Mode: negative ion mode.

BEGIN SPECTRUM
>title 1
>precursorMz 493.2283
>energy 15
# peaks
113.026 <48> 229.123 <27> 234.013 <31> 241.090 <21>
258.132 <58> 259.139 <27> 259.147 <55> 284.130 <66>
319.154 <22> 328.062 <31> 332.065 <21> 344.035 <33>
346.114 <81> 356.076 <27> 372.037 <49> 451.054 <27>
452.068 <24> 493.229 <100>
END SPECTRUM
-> Ion formula probably C22H37O12-. This ion alone may not settle the call. Some main peaks are unassigned, so the spectrum may be mixed. RT 383 s.

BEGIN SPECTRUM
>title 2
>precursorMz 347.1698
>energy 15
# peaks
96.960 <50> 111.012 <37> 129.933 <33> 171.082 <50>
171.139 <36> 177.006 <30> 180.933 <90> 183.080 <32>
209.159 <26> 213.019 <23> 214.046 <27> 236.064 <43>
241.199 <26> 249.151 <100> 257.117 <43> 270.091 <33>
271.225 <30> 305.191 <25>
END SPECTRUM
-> Mass differences fit C6H8O6 to 171.139. RT 453 s.

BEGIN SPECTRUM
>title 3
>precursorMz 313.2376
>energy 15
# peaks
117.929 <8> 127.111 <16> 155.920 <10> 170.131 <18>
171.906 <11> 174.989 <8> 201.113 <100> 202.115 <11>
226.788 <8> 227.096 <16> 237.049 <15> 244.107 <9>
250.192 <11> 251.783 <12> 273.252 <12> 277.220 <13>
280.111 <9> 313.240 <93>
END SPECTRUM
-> Likely formula C18H34O4 ([M-H]-, ion C18H33O4-). RT 488 s.

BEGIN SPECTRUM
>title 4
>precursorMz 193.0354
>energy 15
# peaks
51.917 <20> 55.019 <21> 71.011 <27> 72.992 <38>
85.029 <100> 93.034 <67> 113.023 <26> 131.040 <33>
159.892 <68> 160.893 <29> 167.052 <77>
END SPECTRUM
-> Composition C6H9O7-; not identified further. Some main peaks are unassigned, so the spectrum may be mixed. RT 404 s.

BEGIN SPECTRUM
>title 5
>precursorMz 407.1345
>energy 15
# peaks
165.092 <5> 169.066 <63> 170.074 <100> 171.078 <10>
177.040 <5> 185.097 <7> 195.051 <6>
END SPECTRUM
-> Tentative formulas, best first: C14H24N4O8P- 0.08. RT 390 s.

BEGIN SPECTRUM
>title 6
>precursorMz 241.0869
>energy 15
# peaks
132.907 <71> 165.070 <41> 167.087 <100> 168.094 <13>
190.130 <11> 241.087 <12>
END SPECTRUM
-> Likely formula C15H14O3 ([M-H]-, ion C15H13O3-). RT 456 s.
Peak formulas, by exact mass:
- 165.070: C13H9- loss of C2H4O3
- 167.087: C13H11- loss of C2H2O3
- 241.087: precursor

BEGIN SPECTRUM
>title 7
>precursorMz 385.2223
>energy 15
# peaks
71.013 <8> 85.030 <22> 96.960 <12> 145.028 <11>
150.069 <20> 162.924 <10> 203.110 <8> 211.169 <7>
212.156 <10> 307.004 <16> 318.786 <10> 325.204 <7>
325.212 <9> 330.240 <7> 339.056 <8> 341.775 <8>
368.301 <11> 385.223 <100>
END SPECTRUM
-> Ion formula probably C20H33O7-. RT 481 s.

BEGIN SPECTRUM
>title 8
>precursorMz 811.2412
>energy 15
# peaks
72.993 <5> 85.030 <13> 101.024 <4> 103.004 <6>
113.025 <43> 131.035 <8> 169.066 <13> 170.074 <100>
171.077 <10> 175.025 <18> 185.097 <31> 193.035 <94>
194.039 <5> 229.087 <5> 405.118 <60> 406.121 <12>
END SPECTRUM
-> Possibly a dimer of the ion at 405.118. RT 403 s.

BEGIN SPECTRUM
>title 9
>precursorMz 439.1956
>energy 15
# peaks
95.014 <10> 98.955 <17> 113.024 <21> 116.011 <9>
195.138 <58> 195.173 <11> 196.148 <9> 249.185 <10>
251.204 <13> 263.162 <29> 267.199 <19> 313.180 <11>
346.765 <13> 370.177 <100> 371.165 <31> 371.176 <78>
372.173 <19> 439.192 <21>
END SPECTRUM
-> Mass differences fit C6H8O6 to 263.162. RT 441 s.

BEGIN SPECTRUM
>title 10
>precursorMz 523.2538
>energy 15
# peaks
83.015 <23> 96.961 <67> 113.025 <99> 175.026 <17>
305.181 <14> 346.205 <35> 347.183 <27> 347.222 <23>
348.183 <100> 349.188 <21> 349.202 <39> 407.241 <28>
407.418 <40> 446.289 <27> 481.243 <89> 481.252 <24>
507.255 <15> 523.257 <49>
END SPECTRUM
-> Ion formula probably C27H39O10-. RT 392 s.

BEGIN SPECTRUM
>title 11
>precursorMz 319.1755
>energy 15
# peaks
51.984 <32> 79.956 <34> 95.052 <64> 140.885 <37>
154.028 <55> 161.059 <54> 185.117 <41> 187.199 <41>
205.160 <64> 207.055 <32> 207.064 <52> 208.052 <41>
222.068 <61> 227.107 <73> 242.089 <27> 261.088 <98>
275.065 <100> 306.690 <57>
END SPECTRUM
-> Ion formula probably C15H27O7-. This ion alone may not settle the call. Some main peaks are unassigned, so the spectrum may be mixed. RT 442 s.

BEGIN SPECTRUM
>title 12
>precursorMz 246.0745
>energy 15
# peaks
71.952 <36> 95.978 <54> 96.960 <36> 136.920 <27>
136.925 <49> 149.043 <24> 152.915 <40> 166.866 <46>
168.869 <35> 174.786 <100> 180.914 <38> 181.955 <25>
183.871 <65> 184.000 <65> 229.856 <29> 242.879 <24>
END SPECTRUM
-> Likely multiply charged ion. This ion alone may not settle the call. RT 825 s.

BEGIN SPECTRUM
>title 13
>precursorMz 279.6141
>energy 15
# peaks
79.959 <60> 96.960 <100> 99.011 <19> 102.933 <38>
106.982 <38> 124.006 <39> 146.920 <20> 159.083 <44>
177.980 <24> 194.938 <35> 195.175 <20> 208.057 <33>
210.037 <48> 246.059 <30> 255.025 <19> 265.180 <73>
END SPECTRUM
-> Likely multiply charged ion. This ion alone may not settle the call. RT 476 s.

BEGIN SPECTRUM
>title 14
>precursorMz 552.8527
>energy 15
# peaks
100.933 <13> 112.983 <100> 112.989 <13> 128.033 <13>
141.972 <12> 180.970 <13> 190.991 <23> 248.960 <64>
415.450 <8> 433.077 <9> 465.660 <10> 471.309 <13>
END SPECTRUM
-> Likely inorganic or metal-containing ion. RT 742 s.

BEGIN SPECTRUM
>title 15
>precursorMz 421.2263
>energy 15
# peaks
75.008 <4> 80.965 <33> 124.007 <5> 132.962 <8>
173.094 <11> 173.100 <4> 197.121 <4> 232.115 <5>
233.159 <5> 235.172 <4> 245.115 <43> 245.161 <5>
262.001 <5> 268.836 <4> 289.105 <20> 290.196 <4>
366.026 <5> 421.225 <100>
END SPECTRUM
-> Ion formula probably C20H37O7S-. This scan alone may not settle the call. RT 469 s.

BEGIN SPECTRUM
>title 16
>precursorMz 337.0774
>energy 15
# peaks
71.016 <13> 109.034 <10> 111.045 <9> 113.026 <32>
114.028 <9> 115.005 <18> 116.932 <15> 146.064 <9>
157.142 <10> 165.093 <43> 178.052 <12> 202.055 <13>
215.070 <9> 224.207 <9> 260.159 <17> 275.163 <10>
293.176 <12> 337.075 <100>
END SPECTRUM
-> Ion formula probably C12H17O11-. RT 396 s.

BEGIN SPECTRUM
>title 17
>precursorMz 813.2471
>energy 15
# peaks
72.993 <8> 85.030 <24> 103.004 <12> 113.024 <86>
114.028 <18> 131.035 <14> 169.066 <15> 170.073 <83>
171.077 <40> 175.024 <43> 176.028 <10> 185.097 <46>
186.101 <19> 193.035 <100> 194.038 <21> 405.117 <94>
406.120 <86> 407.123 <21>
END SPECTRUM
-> Possibly a dimer of the ion at 406.120. RT 404 s.

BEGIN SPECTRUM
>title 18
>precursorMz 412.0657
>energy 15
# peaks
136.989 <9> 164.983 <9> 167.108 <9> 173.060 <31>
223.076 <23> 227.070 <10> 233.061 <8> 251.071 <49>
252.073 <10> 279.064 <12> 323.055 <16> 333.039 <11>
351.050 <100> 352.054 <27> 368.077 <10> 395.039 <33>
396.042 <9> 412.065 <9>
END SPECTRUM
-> Mass differences fit NH3 to 395.039. Tentative formulas, best first: C13H19NO12P- 0.20. RT 410 s.

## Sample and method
MS platform: Waters SYNAPT G2-S
